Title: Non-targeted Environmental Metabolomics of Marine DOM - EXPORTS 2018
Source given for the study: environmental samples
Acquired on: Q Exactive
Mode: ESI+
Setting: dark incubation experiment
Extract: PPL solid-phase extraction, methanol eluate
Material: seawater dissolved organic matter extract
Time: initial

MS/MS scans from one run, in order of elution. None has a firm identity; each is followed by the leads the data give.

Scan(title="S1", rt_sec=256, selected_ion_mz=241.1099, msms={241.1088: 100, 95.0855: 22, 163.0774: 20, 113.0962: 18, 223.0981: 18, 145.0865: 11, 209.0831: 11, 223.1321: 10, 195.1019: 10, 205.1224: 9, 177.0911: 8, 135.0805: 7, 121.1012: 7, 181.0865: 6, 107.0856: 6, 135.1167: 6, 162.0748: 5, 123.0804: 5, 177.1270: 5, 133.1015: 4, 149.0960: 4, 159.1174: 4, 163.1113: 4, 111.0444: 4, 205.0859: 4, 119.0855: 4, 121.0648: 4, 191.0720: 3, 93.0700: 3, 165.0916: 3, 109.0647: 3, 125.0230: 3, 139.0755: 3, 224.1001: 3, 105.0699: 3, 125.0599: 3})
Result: Mass differences fit CH4O to 209.0831. Fragments with one fitting formula: 135.0805 C9H11O+, 121.1012 C9H13+, 113.0962 C7H13O+, 107.0856 C8H11+, 95.0855 C7H11+.

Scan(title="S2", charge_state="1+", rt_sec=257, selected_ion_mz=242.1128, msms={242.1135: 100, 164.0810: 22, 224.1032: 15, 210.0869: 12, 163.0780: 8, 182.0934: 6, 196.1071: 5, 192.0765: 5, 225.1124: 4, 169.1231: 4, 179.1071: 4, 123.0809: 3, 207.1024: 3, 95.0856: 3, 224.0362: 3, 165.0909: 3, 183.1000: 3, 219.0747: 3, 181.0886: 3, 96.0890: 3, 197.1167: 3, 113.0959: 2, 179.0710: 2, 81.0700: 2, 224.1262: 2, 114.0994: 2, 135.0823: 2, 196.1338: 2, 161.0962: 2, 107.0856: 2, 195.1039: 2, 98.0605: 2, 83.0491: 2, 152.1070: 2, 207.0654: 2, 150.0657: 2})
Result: Mass differences fit H2O to 224.1032, CH4O to 210.0869, CH2O2 to 196.1071. Tentative composition C10H16N3O4+. A better scan would help confirm this.

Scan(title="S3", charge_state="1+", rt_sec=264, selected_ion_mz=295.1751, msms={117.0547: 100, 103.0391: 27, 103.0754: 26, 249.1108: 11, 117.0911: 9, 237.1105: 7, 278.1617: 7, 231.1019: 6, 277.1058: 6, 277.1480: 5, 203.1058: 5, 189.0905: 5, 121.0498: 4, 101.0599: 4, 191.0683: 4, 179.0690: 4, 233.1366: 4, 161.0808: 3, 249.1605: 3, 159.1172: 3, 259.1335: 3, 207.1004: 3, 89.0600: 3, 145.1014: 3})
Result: Likely formula C13H26O7 ([M+H]+, ion C13H27O7+).

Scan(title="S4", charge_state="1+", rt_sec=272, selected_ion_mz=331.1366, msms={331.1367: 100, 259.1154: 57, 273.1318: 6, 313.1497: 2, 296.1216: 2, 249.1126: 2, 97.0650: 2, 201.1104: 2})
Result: Tentative composition C13H24NaO8+.
Ranked candidates for C13H24O8 [M+Na]+: COC(=O)CCOCCOCCOCCOCCC(=O)O 0.13; something else 0.87

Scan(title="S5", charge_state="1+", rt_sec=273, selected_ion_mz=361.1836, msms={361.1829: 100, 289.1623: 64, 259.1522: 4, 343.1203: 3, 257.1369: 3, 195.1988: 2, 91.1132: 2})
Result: Tentative composition C15H30NaO8+.

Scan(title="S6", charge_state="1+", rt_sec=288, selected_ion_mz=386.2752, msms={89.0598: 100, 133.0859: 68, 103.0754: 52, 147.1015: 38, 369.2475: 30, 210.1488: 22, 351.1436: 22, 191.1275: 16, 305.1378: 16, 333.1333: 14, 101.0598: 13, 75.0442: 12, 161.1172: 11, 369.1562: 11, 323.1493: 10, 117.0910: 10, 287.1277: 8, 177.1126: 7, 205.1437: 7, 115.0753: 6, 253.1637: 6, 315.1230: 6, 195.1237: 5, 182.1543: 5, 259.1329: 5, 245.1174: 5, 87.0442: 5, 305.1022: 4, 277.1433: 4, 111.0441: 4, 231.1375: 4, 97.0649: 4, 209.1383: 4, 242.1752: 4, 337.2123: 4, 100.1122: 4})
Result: The ion is C17H40NO8+. A better scan would help confirm this.

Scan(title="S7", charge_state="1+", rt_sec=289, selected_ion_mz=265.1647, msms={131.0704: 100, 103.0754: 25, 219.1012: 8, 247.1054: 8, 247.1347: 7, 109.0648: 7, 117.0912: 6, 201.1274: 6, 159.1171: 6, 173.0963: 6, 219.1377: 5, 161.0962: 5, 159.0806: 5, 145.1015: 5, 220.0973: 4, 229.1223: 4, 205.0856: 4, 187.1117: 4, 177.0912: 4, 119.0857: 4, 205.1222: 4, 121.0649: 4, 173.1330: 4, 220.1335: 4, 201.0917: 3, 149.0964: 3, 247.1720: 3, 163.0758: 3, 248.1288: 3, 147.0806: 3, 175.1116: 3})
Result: Likely formula C12H24O6 ([M+H]+, ion C12H25O6+).
Ranked candidates for C12H24O6 [M+H]+: 18-Crown-6, C1COCCOCCOCCOCCOCCO1 0.19; CC(O)COC(C)COC(C)COC(C)C(=O)O (in silico) 0.04; 2-[2-(2-hydroxypropoxy)propoxy]propyl 2-hydroxypropanoate, CC(O)COC(C)COC(C)COC(=O)C(C)O 0.03; something else 0.74

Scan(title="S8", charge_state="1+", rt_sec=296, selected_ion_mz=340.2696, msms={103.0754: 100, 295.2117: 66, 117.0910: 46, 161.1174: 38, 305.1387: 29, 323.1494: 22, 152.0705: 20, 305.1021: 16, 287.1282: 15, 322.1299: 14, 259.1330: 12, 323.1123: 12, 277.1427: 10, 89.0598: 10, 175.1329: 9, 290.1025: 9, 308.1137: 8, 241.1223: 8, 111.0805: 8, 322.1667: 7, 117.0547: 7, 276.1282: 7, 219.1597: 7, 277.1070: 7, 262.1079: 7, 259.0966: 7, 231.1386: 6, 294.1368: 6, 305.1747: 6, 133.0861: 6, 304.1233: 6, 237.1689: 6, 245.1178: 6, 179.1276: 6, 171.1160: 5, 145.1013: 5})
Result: Mass differences fit C2H7N to 295.2117. Tentative composition C16H38NO6+.

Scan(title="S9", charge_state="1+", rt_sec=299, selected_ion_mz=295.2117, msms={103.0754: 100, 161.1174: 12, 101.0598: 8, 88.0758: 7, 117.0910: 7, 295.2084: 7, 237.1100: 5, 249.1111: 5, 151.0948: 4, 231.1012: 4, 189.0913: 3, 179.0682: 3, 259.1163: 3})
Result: Likely formula C14H30O6 ([M+H]+, ion C14H31O6+). A better scan would help confirm this.

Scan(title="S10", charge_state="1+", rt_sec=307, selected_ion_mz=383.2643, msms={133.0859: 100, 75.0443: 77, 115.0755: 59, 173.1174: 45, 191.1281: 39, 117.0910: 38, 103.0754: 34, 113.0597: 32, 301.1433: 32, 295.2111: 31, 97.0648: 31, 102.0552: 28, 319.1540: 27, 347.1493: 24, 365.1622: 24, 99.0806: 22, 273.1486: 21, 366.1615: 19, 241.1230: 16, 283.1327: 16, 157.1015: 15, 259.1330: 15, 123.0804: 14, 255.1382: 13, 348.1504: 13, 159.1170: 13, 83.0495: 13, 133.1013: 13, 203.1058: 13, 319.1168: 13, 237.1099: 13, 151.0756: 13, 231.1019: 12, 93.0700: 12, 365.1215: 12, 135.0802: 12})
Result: Likely formula C18H38O8 ([M+H]+, ion C18H39O8+).

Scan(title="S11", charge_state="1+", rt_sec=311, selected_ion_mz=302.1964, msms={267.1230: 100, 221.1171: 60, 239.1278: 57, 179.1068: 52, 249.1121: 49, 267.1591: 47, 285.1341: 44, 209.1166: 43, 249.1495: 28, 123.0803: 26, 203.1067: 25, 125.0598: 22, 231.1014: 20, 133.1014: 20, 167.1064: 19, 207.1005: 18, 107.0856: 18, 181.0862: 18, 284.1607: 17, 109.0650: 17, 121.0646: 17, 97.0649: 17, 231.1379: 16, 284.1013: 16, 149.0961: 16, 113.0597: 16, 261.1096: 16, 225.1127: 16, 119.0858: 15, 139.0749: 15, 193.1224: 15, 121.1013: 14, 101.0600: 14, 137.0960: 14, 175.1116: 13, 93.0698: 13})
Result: Mass differences fit H2O + NH3 to 267.1591. The ion is C15H28NO5+.

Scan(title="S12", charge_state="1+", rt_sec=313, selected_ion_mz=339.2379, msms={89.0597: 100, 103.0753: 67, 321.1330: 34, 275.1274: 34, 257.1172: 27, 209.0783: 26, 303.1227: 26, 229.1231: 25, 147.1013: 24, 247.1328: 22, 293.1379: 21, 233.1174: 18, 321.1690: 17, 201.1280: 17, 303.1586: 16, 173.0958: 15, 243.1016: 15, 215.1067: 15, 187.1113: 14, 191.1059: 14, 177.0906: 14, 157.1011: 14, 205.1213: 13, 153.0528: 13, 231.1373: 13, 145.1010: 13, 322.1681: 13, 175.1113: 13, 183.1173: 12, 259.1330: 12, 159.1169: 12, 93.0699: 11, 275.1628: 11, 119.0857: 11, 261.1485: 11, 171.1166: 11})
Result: The ion is C16H35O7+. A better scan would help confirm this.

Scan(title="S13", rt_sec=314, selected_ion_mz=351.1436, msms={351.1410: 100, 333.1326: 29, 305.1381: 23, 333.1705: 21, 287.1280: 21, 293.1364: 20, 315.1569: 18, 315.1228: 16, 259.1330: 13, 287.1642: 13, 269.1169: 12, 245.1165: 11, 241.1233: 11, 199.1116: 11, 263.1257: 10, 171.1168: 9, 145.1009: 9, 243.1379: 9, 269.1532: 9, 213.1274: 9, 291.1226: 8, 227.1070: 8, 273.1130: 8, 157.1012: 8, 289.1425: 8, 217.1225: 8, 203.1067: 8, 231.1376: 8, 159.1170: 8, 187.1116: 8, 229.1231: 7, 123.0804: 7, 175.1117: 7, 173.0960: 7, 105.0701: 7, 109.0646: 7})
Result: Mass differences fit H2O to 333.1326, 2 H2O to 315.1228, CH2O2 to 305.1381, CH2O2 + H2O to 287.1280. Fragments with one fitting formula: 171.1168 C13H15+, 159.1170 C12H15+, 157.1012 C12H13+, 145.1009 C11H13+, 123.0804 C8H11O+.

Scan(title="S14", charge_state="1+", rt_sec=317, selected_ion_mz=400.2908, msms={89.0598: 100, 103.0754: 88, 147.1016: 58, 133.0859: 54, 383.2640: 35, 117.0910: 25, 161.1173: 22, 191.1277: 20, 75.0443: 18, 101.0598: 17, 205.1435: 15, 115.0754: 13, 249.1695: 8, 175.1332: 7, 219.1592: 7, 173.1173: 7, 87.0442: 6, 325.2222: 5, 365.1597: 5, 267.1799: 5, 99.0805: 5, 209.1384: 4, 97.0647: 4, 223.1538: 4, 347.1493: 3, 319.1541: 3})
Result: Mass differences fit NH3 to 383.2640. Likely formula C18H38O8 ([M+NH4]+, ion C18H42NO8+). Class: Organooxygen compounds.

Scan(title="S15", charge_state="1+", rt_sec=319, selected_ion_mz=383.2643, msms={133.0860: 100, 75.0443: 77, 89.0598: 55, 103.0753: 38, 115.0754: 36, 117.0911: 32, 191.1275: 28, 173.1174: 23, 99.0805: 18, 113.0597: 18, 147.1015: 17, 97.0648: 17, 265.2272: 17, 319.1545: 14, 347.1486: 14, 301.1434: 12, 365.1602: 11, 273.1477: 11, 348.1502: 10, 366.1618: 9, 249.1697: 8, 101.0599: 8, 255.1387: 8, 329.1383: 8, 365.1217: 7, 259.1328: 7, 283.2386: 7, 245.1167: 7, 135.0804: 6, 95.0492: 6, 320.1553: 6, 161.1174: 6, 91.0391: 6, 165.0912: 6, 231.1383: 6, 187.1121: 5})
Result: Tentative composition C18H39O8+.

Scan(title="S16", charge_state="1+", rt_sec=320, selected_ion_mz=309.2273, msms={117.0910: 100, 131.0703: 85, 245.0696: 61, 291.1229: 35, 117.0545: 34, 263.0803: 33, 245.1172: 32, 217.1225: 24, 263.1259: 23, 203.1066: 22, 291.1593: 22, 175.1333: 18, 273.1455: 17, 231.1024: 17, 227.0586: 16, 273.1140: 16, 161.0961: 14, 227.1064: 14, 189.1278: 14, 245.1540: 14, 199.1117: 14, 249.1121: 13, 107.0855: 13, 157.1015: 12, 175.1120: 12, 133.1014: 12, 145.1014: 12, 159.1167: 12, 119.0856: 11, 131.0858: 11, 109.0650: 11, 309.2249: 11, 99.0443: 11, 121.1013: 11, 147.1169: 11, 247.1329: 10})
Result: Tentative composition C15H33O6+.
